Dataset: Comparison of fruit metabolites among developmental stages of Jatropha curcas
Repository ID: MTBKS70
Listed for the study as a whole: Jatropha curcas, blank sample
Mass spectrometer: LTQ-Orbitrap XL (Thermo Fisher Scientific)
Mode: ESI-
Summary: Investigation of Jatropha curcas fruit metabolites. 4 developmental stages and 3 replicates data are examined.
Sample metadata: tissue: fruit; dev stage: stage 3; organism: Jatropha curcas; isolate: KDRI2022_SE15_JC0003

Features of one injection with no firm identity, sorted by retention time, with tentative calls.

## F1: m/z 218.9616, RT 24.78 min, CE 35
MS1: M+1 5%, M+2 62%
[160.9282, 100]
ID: Ion formula C8H5Cl2O3-; adduct and structure open. A better scan would help confirm this. Much of the strong signal is not assigned to this ion.

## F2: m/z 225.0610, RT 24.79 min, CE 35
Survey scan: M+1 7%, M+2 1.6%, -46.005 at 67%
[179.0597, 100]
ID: Tentative composition C7H13O8-. A better scan would help confirm this. Much of the strong signal is not assigned to this ion.

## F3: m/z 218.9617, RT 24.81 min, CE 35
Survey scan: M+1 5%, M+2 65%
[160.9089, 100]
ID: Ion formula C8H5Cl2O3-; adduct and structure open. A better scan would help confirm this. Much of the strong signal is not assigned to this ion.

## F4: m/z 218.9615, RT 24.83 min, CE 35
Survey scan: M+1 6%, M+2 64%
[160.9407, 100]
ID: Tentative composition C8H5Cl2O3-. A better scan would help confirm this. Much of the strong signal is not assigned to this ion.

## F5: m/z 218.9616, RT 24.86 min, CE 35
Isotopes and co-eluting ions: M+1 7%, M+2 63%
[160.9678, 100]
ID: Ion formula C8H5Cl2O3-; adduct and structure open. A better scan would help confirm this. Much of the strong signal is not assigned to this ion.

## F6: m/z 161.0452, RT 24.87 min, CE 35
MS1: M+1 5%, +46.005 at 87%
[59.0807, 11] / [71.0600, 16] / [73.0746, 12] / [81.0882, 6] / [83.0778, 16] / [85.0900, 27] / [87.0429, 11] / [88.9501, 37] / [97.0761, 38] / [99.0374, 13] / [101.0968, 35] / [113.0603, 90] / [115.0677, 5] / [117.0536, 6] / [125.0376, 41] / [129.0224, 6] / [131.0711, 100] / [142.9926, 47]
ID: Tentative composition C6H9O5-. This ion alone may not settle the call. Much of the strong signal is not assigned to this ion.

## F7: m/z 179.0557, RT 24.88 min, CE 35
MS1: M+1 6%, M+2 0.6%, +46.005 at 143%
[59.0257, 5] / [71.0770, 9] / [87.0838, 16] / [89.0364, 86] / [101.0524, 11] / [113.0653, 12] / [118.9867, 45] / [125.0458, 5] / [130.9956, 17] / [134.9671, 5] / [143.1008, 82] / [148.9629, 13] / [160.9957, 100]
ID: Tentative composition C6H11O6-. A better scan would help confirm this. Much of the strong signal is not assigned to this ion.

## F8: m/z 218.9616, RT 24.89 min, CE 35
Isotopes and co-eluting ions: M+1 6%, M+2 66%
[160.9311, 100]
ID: Tentative composition C8H5Cl2O3-. A better scan would help confirm this. Much of the strong signal is not assigned to this ion.

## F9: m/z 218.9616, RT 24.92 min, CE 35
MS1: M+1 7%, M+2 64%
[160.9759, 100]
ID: Tentative composition C8H5Cl2O3-. A better scan would help confirm this. Much of the strong signal is not assigned to this ion.

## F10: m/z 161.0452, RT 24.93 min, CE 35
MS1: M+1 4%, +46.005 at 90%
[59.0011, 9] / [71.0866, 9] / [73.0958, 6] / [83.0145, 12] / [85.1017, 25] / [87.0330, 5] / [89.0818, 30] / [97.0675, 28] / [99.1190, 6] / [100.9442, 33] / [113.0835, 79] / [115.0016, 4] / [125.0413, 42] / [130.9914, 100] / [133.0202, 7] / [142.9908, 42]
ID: Tentative composition C6H9O5-. This ion alone may not settle the call. Much of the strong signal is not assigned to this ion.

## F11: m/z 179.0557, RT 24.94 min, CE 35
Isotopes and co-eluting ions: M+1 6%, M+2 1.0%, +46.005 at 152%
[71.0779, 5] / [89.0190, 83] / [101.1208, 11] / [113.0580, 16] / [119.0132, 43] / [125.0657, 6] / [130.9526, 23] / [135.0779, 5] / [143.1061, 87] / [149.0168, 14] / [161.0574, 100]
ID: Tentative composition C6H11O6-. A better scan would help confirm this. Much of the strong signal is not assigned to this ion.

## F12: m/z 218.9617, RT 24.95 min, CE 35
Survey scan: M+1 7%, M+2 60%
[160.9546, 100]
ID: Tentative composition C8H5Cl2O3-. Much of the strong signal is not assigned to this ion.

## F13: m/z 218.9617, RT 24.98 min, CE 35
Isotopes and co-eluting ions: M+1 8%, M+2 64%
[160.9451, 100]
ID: Tentative composition C8H5Cl2O3-. Much of the strong signal is not assigned to this ion.

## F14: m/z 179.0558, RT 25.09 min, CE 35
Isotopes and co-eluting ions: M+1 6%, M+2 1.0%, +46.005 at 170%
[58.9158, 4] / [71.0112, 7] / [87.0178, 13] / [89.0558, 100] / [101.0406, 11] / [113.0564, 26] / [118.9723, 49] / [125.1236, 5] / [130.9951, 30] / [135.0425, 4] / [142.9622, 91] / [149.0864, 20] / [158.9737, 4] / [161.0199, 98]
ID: Tentative composition C6H11O6-. A better scan would help confirm this. Much of the strong signal is not assigned to this ion.

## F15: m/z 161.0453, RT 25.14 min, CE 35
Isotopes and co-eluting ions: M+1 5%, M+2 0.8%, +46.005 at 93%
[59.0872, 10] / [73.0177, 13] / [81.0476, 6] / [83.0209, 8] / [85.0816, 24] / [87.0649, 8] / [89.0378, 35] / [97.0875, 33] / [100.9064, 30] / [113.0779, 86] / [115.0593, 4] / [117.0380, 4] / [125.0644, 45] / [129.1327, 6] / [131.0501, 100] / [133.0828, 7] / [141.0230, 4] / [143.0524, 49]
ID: Tentative composition C6H9O5-. This ion alone may not settle the call. Much of the strong signal is not assigned to this ion.

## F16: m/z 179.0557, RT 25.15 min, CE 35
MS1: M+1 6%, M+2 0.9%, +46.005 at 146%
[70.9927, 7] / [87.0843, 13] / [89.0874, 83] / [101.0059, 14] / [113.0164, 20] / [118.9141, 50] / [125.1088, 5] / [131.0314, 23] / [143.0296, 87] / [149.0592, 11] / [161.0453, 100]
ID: Tentative composition C6H11O6-. Much of the strong signal is not assigned to this ion.

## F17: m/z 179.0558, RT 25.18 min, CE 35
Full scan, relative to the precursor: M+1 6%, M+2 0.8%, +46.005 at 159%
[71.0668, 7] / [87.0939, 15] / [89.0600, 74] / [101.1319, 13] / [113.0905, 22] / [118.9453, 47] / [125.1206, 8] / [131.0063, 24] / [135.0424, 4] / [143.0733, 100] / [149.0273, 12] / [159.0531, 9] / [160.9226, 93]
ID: Tentative composition C6H11O6-. A better scan would help confirm this. Much of the strong signal is not assigned to this ion.

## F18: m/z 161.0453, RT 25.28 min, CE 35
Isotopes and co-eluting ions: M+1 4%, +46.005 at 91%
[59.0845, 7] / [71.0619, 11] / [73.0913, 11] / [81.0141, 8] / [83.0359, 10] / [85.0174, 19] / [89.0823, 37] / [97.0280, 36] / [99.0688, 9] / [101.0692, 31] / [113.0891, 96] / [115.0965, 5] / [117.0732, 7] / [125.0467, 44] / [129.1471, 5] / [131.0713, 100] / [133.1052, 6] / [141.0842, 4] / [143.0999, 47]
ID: Tentative composition C6H9O5-. A better scan would help confirm this. Much of the strong signal is not assigned to this ion.

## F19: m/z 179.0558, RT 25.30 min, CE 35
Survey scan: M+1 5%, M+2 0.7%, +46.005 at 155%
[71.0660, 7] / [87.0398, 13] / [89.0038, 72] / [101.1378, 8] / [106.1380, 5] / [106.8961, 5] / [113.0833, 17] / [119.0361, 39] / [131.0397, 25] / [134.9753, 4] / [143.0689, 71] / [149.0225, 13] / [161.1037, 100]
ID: Tentative composition C6H11O6-. A better scan would help confirm this. Much of the strong signal is not assigned to this ion.
